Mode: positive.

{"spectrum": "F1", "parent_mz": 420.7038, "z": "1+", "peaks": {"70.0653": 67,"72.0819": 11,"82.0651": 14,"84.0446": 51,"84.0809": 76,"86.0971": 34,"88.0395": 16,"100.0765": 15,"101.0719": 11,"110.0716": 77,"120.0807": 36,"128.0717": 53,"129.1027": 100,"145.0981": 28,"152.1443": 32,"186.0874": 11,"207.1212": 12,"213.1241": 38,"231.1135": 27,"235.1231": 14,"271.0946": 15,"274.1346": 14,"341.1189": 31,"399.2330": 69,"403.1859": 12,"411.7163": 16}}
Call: Low-mass fragments fit 129.1027 C6H13N2O+, 120.0807 C8H10N+, 110.0716 C5H8N3+, 88.0395 C3H6NO2+, 86.0971 C5H12N+, 84.0809 C5H10N+, 84.0446 C4H6NO+, 82.0651 C5H8N+, 70.0653 C4H8N+. No formula scored well. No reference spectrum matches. The spectrum may be mixed. Eluted at 311 s. Collision energy 32.

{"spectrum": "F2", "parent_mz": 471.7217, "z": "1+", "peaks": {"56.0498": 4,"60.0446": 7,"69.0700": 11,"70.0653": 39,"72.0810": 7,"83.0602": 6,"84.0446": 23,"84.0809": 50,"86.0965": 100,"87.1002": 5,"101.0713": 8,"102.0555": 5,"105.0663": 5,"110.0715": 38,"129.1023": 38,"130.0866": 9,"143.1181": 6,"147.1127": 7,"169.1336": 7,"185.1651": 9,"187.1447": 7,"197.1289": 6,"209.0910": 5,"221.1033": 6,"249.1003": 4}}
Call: Low-mass fragments fit 169.1336 C9H17N2O+, 147.1127 C6H15N2O2+, 143.1181 C7H15N2O+, 130.0866 C6H12NO2+, 129.1023 C6H13N2O+, 110.0715 C5H8N3+, 105.0663 C3H9N2O2+, 102.0555 C4H8NO2+, 101.0713 C4H9N2O+, 86.0965 C5H12N+, 84.0809 C5H10N+, 84.0446 C4H6NO+, 83.0602 C4H7N2+, 72.0810 C4H10N+, 70.0653 C4H8N+, 69.0700 C5H9+, 60.0446 C2H6NO+. No formula scored well. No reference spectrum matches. The spectrum may be mixed. Eluted at 312 s. Collision energy 32.

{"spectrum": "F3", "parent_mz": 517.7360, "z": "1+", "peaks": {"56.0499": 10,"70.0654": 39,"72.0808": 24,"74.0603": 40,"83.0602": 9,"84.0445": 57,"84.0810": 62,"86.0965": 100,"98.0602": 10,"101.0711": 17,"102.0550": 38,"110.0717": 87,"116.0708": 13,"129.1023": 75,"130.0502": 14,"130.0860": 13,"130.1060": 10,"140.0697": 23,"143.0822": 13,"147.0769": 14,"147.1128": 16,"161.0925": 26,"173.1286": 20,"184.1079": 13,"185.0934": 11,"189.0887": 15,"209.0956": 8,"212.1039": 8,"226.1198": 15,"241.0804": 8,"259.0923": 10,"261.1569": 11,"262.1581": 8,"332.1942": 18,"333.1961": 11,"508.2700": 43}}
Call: Low-mass fragments fit 173.1286 C8H17N2O2+, 161.0925 C6H13N2O3+, 147.1128 C6H15N2O2+, 147.0769 C5H11N2O3+, 130.0860 C6H12NO2+, 130.0502 C5H8NO3+, 129.1023 C6H13N2O+, 116.0708 C5H10NO2+, 110.0717 C5H8N3+, 102.0550 C4H8NO2+, 101.0711 C4H9N2O+, 98.0602 C5H8NO+, 86.0965 C5H12N+, 84.0810 C5H10N+, 84.0445 C4H6NO+, 83.0602 C4H7N2+, 74.0603 C3H8NO+, 72.0808 C4H10N+, 70.0654 C4H8N+, 56.0499 C3H6N+. No formula scored well. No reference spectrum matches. The spectrum may be mixed. Eluted at 309 s. Collision energy 32.

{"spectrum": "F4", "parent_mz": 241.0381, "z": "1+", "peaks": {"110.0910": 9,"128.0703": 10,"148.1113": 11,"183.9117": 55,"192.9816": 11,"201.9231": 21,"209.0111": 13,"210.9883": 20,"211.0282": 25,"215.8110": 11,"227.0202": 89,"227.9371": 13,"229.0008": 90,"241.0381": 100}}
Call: Reads as metal adduct ion. Eluted at 310 s. Collision energy 32.

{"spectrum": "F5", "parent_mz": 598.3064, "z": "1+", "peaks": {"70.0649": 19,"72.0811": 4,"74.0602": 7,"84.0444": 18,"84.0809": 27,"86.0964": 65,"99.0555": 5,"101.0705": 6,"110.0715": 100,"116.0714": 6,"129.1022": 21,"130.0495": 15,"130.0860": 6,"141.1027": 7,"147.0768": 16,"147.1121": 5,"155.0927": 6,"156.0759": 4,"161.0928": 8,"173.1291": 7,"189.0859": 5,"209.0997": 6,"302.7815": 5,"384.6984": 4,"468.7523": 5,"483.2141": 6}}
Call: Low-mass fragments fit 173.1291 C8H17N2O2+, 155.0927 C6H11N4O+, 147.0768 C5H11N2O3+, 141.1027 C7H13N2O+, 130.0860 C6H12NO2+, 130.0495 C5H8NO3+, 129.1022 C6H13N2O+, 110.0715 C5H8N3+, 101.0705 C4H9N2O+, 99.0555 C4H7N2O+, 86.0964 C5H12N+, 84.0809 C5H10N+, 84.0444 C4H6NO+, 74.0602 C3H8NO+, 70.0649 C4H8N+. Formula candidates: C39H40N3O3+ (score 0.35, explains 80%). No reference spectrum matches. The spectrum may be mixed. Eluted at 314 s. Collision energy 32.

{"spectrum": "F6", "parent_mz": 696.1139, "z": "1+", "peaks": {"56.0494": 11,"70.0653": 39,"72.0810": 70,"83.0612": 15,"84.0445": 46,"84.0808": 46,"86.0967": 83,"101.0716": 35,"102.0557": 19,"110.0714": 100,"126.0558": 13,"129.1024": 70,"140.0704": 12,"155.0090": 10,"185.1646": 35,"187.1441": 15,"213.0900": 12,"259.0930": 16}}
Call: Low-mass fragments fit 140.0704 C7H10NO2+, 129.1024 C6H13N2O+, 110.0714 C5H8N3+, 101.0716 C4H9N2O+, 86.0967 C5H12N+, 84.0808 C5H10N+, 84.0445 C4H6NO+, 72.0810 C4H10N+, 70.0653 C4H8N+, 56.0494 C3H6N+. Formula candidates: C20H31N3O22P+ (score 0.13, explains 92%). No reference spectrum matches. Eluted at 313 s. Collision energy 32.

{"spectrum": "F7", "parent_mz": 352.1501, "z": "1+", "peaks": {"72.0809": [100, "C4H10N+"],"73.0845": 14,"84.0446": [21, "C4H6NO+"],"84.0808": [22, "C5H10N+"],"85.0844": 5,"86.0965": [38, "C5H12N+"],"87.1004": 7,"102.0551": [8, "C4H8NO2+"],"110.0719": [6, "C5H8N3+"],"120.0809": [84, "C8H10N+"],"129.0670": 5,"129.1023": [43, "C6H13N2O+"],"130.0866": [8, "C6H12NO2+"],"130.1064": 11,"141.0667": [5, "C6H9N2O2+"],"147.1131": [17, "C6H15N2O2+"],"171.1494": 10,"197.1289": [29, "C10H17N2O2+"],"198.1318": 14,"199.1439": [5, "C10H19N2O2+"],"209.0906": 9,"210.0965": 4,"215.1396": [16, "C10H19N2O3+"],"216.1414": 6,"223.1079": [26, "C11H15N2O3+"],"225.1259": 7,"226.1191": [16, "C10H16N3O3+"],"227.1222": 7,"243.1440": 5,"244.1315": 12,"261.1558": 36,"262.1593": 18,"324.1940": 4,"352.1461": 21}}
Call: C16H22N3O6+; most likely C16H21N3O6 as [M+H]+. No structure assigned. Likely class: Carboxylic acids and derivatives. A better scan would help confirm this. Eluted at 312 s. Collision energy 32.
Ranked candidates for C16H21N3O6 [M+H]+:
NC(CCC(=O)NC(Cc1ccccc1)C(=O)NCC(=O)O)C(=O)O (in silico) (16%)
Glu-Phe-Gly, NC(CCC(=O)O)C(=O)NC(Cc1ccccc1)C(=O)NCC(=O)O (3%)
Gly-Phe-Glu, NCC(=O)NC(Cc1ccccc1)C(=O)NC(CCC(=O)O)C(=O)O (3%)
not listed (78%)

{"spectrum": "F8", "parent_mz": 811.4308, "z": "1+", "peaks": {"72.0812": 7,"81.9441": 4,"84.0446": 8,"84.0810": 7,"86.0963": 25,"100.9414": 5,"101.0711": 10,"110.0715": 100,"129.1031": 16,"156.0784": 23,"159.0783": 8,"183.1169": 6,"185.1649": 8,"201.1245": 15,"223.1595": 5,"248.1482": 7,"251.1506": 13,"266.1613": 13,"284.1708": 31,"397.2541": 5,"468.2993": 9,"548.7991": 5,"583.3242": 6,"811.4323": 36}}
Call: Low-mass fragments fit 110.0715 C5H8N3+, 101.0711 C4H9N2O+, 86.0963 C5H12N+, 84.0810 C5H10N+, 84.0446 C4H6NO+, 72.0812 C4H10N+. No formula scored well. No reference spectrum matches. Eluted at 312 s. Collision energy 32.

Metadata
Instrument: Thermo Q Exactive HF-X Orbitrap
Run type: pooled QC
This injection: chromatography: Reversed phase; Acquity UPLC HSS T3 C18 (100 x 2.1mm, 1.8um); material: Seminal plasma
Study: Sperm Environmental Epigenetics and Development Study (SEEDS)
